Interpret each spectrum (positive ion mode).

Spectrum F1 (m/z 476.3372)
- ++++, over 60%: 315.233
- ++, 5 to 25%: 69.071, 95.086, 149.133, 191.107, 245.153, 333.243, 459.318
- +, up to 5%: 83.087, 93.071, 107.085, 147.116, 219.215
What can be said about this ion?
[M+NH4]+ of C28H42O5; a weak lead is Chaxine B, CC(C)C(C)C=CC(C)C1CCC2C(=CC(=O)OC3(C)CCC(O)CC3=O)C(=O)CCC21C or something close to it. Elutes at 8.3 min.
Ranked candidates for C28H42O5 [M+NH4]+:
- 0.41 Chaxine B, CC(C)C(C)C=CC(C)C1CCC2C(=CC(=O)OC3(C)CCC(O)CC3=O)C(=O)CCC21C
- 0.06 CC(C)C(C)C=CC(C)C1CCC2C(=CC(=O)OC3CCC(C)(O)C(=O)C3)C(=O)CCC21C
- 0.53 not listed
Peaks:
- 69.071 C5H9+
- 93.071 C7H9+
- 95.086 C7H11+
- 149.133 C11H17+
- 191.107 C12H15O2+
- 245.153 C16H21O2+
- 315.233 C21H31O2+ (loss of C7H15NO3)
- 333.243 C21H33O3+ (loss of C7H13NO2)

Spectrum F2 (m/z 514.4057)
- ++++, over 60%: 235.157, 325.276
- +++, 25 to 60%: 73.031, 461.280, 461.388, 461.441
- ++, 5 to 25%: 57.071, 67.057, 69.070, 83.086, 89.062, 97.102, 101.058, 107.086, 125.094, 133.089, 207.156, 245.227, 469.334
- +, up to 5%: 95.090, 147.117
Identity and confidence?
By mass alone: 107.086 C8H11+, 97.102 C7H13+, 83.086 C6H11+, 69.070 C5H9+. No formula scored well. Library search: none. Elutes at 8.3 min.

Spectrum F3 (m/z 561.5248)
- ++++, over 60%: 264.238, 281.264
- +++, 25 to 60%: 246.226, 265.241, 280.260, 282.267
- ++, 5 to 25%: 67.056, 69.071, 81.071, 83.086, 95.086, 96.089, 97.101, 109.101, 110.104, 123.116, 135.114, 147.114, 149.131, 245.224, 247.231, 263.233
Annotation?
Tentative composition C36H67N2O2+. What was isolated is the M+2 isotope of that ion. Elutes at 8.4 min.

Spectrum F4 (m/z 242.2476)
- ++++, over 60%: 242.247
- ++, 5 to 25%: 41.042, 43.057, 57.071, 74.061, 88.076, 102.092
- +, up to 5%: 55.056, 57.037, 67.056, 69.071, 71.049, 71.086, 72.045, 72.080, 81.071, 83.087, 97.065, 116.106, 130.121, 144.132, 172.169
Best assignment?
[M+H]+ of C15H31NO; a weak lead is Pentadecanamide, CCCCCCCCCCCCCCC(N)=O or something close to it. Elutes at 8.4 min.
Ranked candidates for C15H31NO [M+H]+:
- 0.51 Pentadecanamide, CCCCCCCCCCCCCCC(N)=O
- 0.49 not listed
Peaks:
- 57.071 C4H9+ (loss of C11H23NO)
- 67.056 C5H7+ (loss of C10H25NO)
- 69.071 C5H9+ (loss of C10H23NO)
- 71.049 C4H7O+ (loss of C11H25N)
- 71.086 C5H11+ (loss of C10H21NO)
- 72.045 C3H6NO+ (loss of C12H26)
- 72.080 C4H10N+ (loss of C11H22O)
- 74.061 C3H8NO+ (loss of C12H24)
- 81.071 C6H9+ (loss of C9H23NO)
- 83.087 C6H11+ (loss of C9H21NO)
- 88.076 C4H10NO+ (loss of C11H22)
- 97.065 C6H9O+ (loss of C9H23N)
- 102.092 C5H12NO+ (loss of C10H20)
- 116.106 C6H14NO+ (loss of C9H18)
- 172.169 C10H22NO+ (loss of C5H10)
- 242.247 precursor

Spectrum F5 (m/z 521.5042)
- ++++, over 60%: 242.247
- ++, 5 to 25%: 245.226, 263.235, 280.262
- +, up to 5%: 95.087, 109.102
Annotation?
Formula candidates: C33H65N2O2+ (60% of fragment height). Assuming C33H65N2O2+: assigned ions: 245.226 C18H29+, 242.247 C15H32NO+, 95.087 C7H11+. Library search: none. Elutes at 8.4 min.

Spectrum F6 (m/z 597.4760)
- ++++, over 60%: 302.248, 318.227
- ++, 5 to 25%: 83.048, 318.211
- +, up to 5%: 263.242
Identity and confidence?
The ion is C36H66KN2O2+. This ion alone may not settle the call. Elutes at 8.4 min.

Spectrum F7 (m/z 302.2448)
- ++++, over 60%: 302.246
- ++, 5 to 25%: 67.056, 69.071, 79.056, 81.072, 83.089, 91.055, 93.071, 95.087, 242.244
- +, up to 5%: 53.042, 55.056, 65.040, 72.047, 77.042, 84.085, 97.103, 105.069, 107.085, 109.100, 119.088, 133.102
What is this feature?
The ion is C18H33NNaO+. This ion alone may not settle the call. Elutes at 8.4 min.

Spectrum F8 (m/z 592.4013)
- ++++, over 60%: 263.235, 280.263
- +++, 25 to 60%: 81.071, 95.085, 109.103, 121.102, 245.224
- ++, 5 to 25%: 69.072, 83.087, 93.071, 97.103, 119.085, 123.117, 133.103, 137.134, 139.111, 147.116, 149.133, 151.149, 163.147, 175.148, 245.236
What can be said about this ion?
By mass alone: 151.149 C11H19+, 149.133 C11H17+, 137.134 C10H17+, 133.103 C10H13+, 123.117 C9H15+, 121.102 C9H13+, 109.103 C8H13+, 95.085 C7H11+, 93.071 C7H9+, 81.071 C6H9+. No formula scored well. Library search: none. Elutes at 8.4 min.

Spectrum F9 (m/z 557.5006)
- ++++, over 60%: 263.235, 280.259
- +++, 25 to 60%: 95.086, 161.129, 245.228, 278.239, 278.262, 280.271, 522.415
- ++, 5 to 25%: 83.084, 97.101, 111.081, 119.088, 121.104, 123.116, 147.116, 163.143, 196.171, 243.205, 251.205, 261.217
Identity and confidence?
By mass alone: 97.101 C7H13+, 95.086 C7H11+. No formula scored well. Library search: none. Elutes at 8.4 min.

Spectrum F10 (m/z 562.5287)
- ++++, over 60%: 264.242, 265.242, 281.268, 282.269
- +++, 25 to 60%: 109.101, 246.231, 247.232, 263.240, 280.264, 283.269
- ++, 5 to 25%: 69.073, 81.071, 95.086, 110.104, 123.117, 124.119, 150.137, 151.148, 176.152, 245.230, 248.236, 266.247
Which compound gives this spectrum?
By mass alone: 151.148 C11H19+, 95.086 C7H11+, 81.071 C6H9+. No formula scored well. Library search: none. Elutes at 8.4 min.

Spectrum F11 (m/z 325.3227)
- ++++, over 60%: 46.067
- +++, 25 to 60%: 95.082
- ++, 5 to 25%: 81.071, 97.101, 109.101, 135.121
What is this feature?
By mass alone: 97.101 C7H13+, 81.071 C6H9+. No formula scored well. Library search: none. Elutes at 8.4 min.

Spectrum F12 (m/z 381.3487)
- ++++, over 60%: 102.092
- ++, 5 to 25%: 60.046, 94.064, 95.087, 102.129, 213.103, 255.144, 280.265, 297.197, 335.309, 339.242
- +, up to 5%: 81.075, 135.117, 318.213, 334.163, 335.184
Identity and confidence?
By mass alone: 102.129 C6H16N+, 95.087 C7H11+. Formula candidates: C23H45N2O2+ (49% of fragment height). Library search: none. Elutes at 8.4 min.

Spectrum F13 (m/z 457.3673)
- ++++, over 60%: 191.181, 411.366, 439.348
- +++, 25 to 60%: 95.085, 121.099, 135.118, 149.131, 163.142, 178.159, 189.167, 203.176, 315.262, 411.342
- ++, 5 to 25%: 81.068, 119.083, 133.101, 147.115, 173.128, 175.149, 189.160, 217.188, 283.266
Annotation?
The ion is C30H49O3+. Much of the strong signal is not assigned to this ion. Elutes at 8.4 min.

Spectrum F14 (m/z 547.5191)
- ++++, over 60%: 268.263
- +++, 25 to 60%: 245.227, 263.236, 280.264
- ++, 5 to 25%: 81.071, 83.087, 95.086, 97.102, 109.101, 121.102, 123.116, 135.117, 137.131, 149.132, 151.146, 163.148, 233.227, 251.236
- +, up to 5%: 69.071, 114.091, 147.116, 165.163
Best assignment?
Formula candidates: C35H67N2O2+ (94% of fragment height). Assuming C35H67N2O2+: assigned ions: 280.264 C18H34NO+, 268.263 C17H34NO+, 263.236 C18H31O+, 251.236 C17H31O+, 245.227 C18H29+, 233.227 C17H29+, 165.163 C12H21+, 163.148 C12H19+, 149.132 C11H17+, 135.117 C10H15+, 123.116 C9H15+, 121.102 C9H13+, 114.091 C6H12NO+, 109.101 C8H13+, 97.102 C7H13+, 95.086 C7H11+, 83.087 C6H11+, 81.071 C6H9+, 69.071 C5H9+. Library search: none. Elutes at 8.5 min.

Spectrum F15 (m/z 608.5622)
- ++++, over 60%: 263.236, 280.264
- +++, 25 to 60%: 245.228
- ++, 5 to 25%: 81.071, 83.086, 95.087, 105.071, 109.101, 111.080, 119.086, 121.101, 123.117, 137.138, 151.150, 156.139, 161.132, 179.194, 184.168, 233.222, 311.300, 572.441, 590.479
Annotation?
Formula candidates: C38H74NO4+ (78% of fragment height). Assuming C38H74NO4+: fragment formulas: 280.264 C18H34NO+, 263.236 C18H31O+, 245.228 C18H29+, 161.132 C12H17+, 156.139 C9H18NO+, 123.117 C9H15+, 121.101 C9H13+, 119.086 C9H11+, 111.080 C7H11O+, 109.101 C8H13+, 105.071 C8H9+, 95.087 C7H11+, 83.086 C6H11+, 81.071 C6H9+. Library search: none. Elutes at 8.5 min.

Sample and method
Source given for the study: unidentified soil organisms
Mass spectrometer: TripleTOF 5600
Study design: Untargeted metabolomics of soil samples was used to study how soil metabolites change under different nitrogen deposition conditions.
Material: soil
Method: positive mode, TripleTOF 5600
Title: Nitrogen deposition soil samples
